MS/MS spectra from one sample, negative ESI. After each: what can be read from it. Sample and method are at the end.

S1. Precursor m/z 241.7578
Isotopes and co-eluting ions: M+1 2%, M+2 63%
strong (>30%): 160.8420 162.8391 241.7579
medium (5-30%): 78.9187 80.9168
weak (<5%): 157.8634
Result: Likely inorganic or metal-containing ion. Confidence 0.80. Retention time: 4.2 min. Energy setting: 57.

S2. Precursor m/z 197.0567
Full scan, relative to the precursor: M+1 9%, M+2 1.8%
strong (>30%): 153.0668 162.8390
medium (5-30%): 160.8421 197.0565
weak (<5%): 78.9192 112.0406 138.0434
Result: Tentative composition C8H9N2O4-. Confidence 0.75. Retention time: 4.1 min. Energy setting: 57.
Peak assignments: 153.0668 C7H9N2O2- (loss of CO2); 197.0565 C8H9N2O4- precursor

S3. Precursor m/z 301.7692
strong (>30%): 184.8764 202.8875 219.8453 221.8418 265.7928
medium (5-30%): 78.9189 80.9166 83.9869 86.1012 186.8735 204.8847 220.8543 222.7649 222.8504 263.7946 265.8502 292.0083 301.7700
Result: Likely inorganic or metal-containing ion. Confidence 0.80. Retention time: 4.1 min. Energy setting: 57.

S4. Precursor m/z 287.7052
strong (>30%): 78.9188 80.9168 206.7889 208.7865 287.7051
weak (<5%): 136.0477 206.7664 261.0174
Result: Likely inorganic or metal-containing ion. Confidence 0.80. Retention time: 4.2 min. Energy setting: 57.

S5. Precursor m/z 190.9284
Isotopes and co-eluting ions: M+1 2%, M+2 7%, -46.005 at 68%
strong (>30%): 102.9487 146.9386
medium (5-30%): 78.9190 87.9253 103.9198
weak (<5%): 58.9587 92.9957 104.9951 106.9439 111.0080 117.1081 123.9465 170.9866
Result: Likely inorganic or metal-containing ion. Confidence 0.80. Retention time: 4.2 min. Energy setting: 57.

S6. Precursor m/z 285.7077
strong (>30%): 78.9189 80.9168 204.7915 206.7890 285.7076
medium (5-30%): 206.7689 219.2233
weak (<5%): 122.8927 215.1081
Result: Likely inorganic or metal-containing ion. Confidence 0.80. Retention time: 4.1 min. Energy setting: 57.

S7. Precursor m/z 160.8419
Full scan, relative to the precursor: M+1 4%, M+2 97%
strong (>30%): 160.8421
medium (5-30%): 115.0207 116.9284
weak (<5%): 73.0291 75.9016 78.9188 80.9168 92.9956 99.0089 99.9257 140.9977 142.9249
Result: Likely inorganic or metal-containing ion. Confidence 0.80. Retention time: 4.1 min. Energy setting: 57.

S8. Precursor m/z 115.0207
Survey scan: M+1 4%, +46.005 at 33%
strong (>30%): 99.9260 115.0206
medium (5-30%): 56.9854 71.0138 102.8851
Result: Likely inorganic or metal-containing ion. Confidence 0.65. Retention time: 4.1 min. Energy setting: 57.

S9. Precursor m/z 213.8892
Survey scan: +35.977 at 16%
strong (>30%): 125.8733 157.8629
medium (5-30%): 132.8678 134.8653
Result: Likely inorganic or metal-containing ion. Confidence 0.80. Retention time: 4.1 min. Energy setting: 57.

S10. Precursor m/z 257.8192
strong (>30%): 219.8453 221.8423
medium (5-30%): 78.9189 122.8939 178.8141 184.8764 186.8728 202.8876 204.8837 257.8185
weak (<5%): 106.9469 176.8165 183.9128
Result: Likely inorganic or metal-containing ion. Confidence 0.80. Retention time: 4.2 min. Energy setting: 57.

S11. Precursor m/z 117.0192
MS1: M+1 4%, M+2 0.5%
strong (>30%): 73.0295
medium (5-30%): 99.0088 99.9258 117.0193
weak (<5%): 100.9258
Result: [M-H]- of C4H6O4, probably Succinic acid, O=C(O)CCC(=O)O. Confidence 0.75. Retention time: 4.2 min. Energy setting: 57.
Peak assignments: 73.0295 C3H5O2- (loss of CO2); 99.0088 C4H3O3- (loss of H2O); 117.0193 C4H5O4- precursor
Chance of each structure for C4H6O4 [M-H]-: Succinic acid, O=C(O)CCC(=O)O: 75%; none of these: 25%

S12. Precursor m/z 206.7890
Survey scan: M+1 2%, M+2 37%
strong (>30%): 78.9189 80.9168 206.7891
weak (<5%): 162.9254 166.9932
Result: Likely inorganic or metal-containing ion. Confidence 0.80. Retention time: 4.2 min. Energy setting: 57.

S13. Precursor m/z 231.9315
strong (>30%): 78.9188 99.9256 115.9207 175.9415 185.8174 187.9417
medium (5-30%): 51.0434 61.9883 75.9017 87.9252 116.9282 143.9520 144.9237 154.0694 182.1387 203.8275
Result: Likely inorganic or metal-containing ion. Confidence 0.80. Retention time: 4.1 min. Energy setting: 57.

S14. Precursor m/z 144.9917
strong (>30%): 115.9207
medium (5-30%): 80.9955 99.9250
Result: Tentative composition C3HF4O2-. This scan alone may not settle the call. Much of the strong signal is not assigned to this ion. The spectrum may be mixed. Retention time: 4.2 min. Energy setting: 57.

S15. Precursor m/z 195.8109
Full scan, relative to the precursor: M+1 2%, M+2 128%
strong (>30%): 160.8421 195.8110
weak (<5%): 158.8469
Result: Likely inorganic or metal-containing ion. This scan alone may not settle the call. Confidence 0.78. Retention time: 4.1 min. Energy setting: 57.

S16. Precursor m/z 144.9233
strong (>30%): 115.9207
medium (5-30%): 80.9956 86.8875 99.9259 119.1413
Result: Likely iron adduct ion: FeC2HO4-. This scan alone may not settle the call. Confidence 0.94. The spectrum may be mixed. Retention time: 4.2 min. Energy setting: 57.

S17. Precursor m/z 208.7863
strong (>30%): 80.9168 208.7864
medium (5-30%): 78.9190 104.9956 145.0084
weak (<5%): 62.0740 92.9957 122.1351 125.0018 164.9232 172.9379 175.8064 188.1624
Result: Likely inorganic or metal-containing ion. Confidence 0.80. Retention time: 4.1 min. Energy setting: 57.

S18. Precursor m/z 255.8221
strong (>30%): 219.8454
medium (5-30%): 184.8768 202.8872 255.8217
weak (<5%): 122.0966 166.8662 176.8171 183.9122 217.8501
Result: Likely inorganic or metal-containing ion. Confidence 0.80. Retention time: 4.2 min. Energy setting: 57.

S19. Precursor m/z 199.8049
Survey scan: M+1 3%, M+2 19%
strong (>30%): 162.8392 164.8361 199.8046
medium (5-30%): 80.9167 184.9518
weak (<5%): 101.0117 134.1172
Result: Likely inorganic or metal-containing ion. This scan alone may not settle the call. Confidence 0.78. Retention time: 4.2 min. Energy setting: 57.

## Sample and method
Species: Homo sapiens; Rickettsia parkeri
Acquired on: Thermo Q Exactive HF hybrid Orbitrap
This injection: strain: A549; time: 4 days; material: A549 cells; treatment: Rickettsia parkeri infection; genotype: Rickettsia parkeri & human
Dataset: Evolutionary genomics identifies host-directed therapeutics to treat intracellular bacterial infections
